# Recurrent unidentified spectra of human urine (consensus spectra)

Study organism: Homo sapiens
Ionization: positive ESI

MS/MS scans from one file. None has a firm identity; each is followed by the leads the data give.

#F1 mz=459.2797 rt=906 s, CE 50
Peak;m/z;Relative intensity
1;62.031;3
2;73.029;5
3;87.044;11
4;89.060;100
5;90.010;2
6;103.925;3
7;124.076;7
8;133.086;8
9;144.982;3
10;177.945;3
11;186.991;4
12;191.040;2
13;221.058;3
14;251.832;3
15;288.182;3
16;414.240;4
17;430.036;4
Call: Small ions: 133.086 C6H13O3+, 124.076 C7H10NO+, 89.060 C4H9O2+, 87.044 C4H7O2+, 73.029 C3H5O2+.

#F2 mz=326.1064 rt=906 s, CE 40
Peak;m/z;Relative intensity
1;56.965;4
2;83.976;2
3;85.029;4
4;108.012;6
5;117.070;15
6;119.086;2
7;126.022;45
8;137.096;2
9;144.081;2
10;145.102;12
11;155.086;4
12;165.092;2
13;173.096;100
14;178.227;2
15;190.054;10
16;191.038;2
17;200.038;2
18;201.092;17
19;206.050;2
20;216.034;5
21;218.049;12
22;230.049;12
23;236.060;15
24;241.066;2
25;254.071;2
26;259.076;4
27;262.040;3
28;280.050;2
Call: Small ions: 145.102 C11H13+, 117.070 C9H9+.

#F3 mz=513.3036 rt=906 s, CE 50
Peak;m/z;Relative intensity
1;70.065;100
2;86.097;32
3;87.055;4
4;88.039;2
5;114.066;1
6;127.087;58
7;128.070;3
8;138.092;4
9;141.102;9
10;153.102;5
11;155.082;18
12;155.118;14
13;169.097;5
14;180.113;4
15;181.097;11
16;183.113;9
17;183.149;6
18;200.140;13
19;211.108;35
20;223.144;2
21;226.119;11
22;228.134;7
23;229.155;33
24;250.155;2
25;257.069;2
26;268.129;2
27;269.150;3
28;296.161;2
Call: Best ion formula, uncertain: C23H41N6O7+.
Assigned peaks: m/z 70.065 C4H8N+ | m/z 86.097 C5H12N+ | m/z 127.087 C6H11N2O+ | m/z 138.092 C8H12NO+ | m/z 141.102 C7H13N2O+ | m/z 153.102 C8H13N2O+ | m/z 155.082 C7H11N2O2+ | m/z 155.118 C8H15N2O+ | m/z 169.097 C8H13N2O2+ | m/z 181.097 C9H13N2O2+ | m/z 183.113 C9H15N2O2+ | m/z 183.149 C10H19N2O+ | m/z 200.140 C9H18N3O2+ | m/z 211.108 C10H15N2O3+ | m/z 226.119 C10H16N3O3+ | m/z 228.134 C10H18N3O3+ | m/z 229.155 C11H21N2O3+
Structure candidates for C23H40N6O7 [M+H]+, most likely first: CCC(C)C(NC(=O)C(N)CC(N)=O)C(=O)NCC(=O)N1CCCC1C(=O)NC(CC(C)C)C(=O)O (in silico) (0.11) | not listed (0.89)

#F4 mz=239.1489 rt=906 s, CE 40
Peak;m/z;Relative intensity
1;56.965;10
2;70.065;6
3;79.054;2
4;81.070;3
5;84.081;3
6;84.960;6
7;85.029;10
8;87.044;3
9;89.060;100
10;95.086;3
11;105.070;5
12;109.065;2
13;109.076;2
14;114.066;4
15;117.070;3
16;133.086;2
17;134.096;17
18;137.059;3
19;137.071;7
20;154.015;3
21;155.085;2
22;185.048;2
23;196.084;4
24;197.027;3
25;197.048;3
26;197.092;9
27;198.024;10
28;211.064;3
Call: Tentatively pentaethylene glycol, OCCOCCOCCOCCOCCO or a related isomer (C10H22O6, [M+H]+). Class: Organooxygen compounds.
Assigned peaks: m/z 85.029 C4H5O2+ | m/z 89.060 C4H9O2+ | m/z 105.070 C8H9+
Structure candidates for C10H22O6 [M+H]+, most likely first: pentaethylene glycol, OCCOCCOCCOCCOCCO (0.43) | not listed (0.57)

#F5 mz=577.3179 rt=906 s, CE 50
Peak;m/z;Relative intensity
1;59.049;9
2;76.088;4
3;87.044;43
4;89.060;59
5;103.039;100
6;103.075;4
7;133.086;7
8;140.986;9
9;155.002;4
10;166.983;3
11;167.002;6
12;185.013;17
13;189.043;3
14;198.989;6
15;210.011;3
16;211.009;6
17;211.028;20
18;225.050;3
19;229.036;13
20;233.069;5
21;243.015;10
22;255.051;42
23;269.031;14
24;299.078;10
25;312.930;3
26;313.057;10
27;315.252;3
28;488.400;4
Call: Best ion formula, uncertain: C26H50NaO12+. This spectrum alone may not be enough to confirm it.
Assigned peaks: m/z 59.049 C3H7O+ | m/z 87.044 C4H7O2+ | m/z 89.060 C4H9O2+ | m/z 103.039 C4H7O3+ | m/z 133.086 C6H13O3+ | m/z 211.009 C5H7O9+ | m/z 255.051 C11H11O7+

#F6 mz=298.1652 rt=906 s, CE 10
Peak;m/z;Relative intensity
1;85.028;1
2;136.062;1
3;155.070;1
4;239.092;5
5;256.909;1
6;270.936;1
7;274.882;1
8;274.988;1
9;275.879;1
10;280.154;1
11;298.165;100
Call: Best ion formula, uncertain: C15H24NO5+.
Assigned peaks: m/z 85.028 C4H5O2+ | m/z 155.070 C8H11O3+ | m/z 239.092 C12H15O5+ (C3H9N lost) | m/z 280.154 C15H22NO4+ (H2O lost) | m/z 298.165 C15H24NO5+ (precursor)
Structure candidates for C15H24NO5 [M]+, most likely first: trimethyl-[2-(3,4,5-trimethoxybenzoyl)oxyethyl]azanium, COc1cc(C(=O)OCC[N+](C)(C)C)cc(OC)c1OC (0.22) | not listed (0.78)

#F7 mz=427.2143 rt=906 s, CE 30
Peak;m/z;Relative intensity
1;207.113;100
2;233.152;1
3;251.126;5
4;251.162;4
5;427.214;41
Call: [M+H]+ of C23H27FN4O3; best candidate, uncertain: Paliperidone, Cc1nc2n(c(=O)c1CCN1CCC(c3noc4cc(F)ccc34)CC1)CCCC2O.
Assigned peaks: m/z 207.113 C11H15N2O2+ | m/z 427.214 C23H28FN4O3+ (precursor)
Structure candidates for C23H27FN4O3 [M+H]+, most likely first: Paliperidone, Cc1nc2n(c(=O)c1CCN1CCC(c3noc4cc(F)ccc34)CC1)CCCC2O (0.63) | 7-Hydroxyrisperidone, Cc1nc2n(c(=O)c1CCN1CCC(c3noc4cc(F)ccc34)CC1)CC(O)CC2 (0.22) | not listed (0.15)

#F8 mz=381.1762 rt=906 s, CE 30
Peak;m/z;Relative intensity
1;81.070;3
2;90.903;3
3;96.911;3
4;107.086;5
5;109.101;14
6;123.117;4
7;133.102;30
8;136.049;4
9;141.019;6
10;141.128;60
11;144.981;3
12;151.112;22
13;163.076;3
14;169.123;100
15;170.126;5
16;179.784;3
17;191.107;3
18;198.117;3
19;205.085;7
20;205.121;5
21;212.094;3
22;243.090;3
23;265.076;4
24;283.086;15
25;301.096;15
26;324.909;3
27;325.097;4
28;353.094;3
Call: Ion C16H29O10+, likely [M+H]+ of C16H28O10; structure open.
Assigned peaks: m/z 107.086 C8H11+ | m/z 109.101 C8H13+ | m/z 133.102 C10H13+ | m/z 141.019 C6H5O4+ | m/z 141.128 C9H17O+ | m/z 151.112 C10H15O+ | m/z 169.123 C10H17O2+

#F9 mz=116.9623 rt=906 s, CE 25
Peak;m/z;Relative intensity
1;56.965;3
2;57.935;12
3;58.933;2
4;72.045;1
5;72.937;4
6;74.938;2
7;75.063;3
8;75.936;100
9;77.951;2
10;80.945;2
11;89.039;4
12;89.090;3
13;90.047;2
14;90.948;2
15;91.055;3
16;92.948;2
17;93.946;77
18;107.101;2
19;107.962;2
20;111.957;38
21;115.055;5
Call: Reads as inorganic or metal-containing ion.

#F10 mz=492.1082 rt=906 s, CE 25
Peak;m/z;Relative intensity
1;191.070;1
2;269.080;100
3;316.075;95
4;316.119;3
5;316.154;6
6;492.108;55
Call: Neutral losses: C6H8O6 to 316.075. Candidate ion formulas, none certain: C21H22N3O9S+ (score 0.12, explains 100%).

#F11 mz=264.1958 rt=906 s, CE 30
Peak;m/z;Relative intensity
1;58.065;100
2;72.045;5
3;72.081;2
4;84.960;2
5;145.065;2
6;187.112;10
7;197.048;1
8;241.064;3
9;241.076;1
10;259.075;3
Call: Tentatively Tramadol, COc1cccc(C2(O)CCCCC2CN(C)C)c1 or a related isomer (C16H25NO2, [M+H]+).
Assigned peaks: m/z 58.065 C3H8N+ | m/z 72.045 C3H6NO+ | m/z 187.112 C13H15O+ (C3H11NO lost)
Structure candidates for C16H25NO2 [M+H]+, most likely first: Tramadol, COc1cccc(C2(O)CCCCC2CN(C)C)c1 (0.33) | Desvenlafaxine, CN(C)CC(c1ccc(O)cc1)C1(O)CCCCC1 (0.12) | CC1CCCC(CN(C)C)C1(O)c1cccc(O)c1 (0.04) | not listed (0.51)

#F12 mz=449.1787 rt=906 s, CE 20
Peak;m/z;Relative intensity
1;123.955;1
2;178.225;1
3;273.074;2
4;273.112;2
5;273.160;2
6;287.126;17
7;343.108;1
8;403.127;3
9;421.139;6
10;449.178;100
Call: Best ion formula, uncertain: C21H30NaO9+. A better scan would help confirm this.
Assigned peaks: m/z 273.074 C13H14NaO5+ | m/z 287.126 C15H20NaO4+ | m/z 449.178 C21H30NaO9+ (precursor)

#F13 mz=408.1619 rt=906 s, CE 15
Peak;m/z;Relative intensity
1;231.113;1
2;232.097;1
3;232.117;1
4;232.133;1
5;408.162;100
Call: Best ion formula, uncertain: C18H27NNaO8+. Another ion of the same compound would help confirm this.
Assigned peaks: m/z 232.097 C13H14NO3+ | m/z 232.117 C8H19NNaO5+ | m/z 232.133 C14H18NO2+ | m/z 408.162 C18H27NNaO8+ (precursor)

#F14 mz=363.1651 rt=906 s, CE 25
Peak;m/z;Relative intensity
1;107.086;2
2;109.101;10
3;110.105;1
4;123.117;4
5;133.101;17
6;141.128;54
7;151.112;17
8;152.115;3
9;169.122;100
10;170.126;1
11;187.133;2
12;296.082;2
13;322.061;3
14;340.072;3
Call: Ion C16H27O9+, likely [M+H]+ of C16H26O9; structure open.
Assigned peaks: m/z 109.101 C8H13+ | m/z 133.101 C10H13+ | m/z 141.128 C9H17O+ | m/z 151.112 C10H15O+ | m/z 169.122 C10H17O2+

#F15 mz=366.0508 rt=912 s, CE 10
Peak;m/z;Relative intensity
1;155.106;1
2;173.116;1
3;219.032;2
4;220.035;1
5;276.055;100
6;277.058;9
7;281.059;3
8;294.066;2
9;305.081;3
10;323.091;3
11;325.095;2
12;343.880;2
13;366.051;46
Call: Unassigned.

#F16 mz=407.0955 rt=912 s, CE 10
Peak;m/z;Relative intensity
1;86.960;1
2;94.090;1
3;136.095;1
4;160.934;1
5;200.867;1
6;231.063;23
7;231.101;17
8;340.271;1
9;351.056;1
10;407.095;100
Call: Ion C17H20NaO10+, likely [M+Na]+ of C17H20O10; structure open. Another ion of the same compound would help confirm this.
Assigned peaks: m/z 231.063 C11H12NaO4+ | m/z 231.101 C14H15O3+ | m/z 407.095 C17H20NaO10+ (precursor)

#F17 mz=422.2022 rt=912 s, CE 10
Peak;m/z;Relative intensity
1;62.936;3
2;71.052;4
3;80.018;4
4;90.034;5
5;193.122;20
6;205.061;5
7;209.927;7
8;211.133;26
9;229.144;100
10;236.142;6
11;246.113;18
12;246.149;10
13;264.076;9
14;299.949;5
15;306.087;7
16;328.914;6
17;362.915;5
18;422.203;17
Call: Best ion formula, uncertain: C18H32NO10+.
Assigned peaks: m/z 193.122 C12H17O2+ | m/z 211.133 C12H19O3+ | m/z 229.144 C12H21O4+ | m/z 246.149 C15H20NO2+ | m/z 422.203 C18H32NO10+ (precursor)

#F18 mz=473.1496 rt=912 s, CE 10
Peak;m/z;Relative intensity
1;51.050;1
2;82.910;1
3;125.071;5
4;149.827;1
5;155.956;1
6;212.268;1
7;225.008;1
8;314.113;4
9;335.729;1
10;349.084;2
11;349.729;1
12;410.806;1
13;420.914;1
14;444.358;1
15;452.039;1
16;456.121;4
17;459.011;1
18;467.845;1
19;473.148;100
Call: Ion formula C22H25N4O6S+; adduct and structure open. A better scan would help confirm this.

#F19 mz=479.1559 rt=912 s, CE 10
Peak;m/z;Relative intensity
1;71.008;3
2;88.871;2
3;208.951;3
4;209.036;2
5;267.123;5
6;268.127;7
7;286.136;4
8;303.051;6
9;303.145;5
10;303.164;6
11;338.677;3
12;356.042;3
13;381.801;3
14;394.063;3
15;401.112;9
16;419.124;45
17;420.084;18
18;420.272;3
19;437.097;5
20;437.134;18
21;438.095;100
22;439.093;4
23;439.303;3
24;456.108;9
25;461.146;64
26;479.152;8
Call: Neutral losses: H2O to 461.146, C3H9N to 420.084.
